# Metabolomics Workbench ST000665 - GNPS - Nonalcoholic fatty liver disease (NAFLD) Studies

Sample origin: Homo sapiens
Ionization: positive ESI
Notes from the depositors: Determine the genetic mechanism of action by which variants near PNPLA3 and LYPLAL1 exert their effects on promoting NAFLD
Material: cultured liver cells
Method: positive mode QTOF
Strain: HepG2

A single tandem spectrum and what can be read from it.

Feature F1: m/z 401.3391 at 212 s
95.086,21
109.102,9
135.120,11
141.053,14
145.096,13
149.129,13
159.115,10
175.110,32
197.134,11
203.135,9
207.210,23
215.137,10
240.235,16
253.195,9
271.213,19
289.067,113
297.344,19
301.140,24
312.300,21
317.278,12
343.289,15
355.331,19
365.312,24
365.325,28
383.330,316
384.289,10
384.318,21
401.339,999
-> Neutral losses: H2O to 383.330. By mass alone: 95.086 C7H11+. No formula scored well. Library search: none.
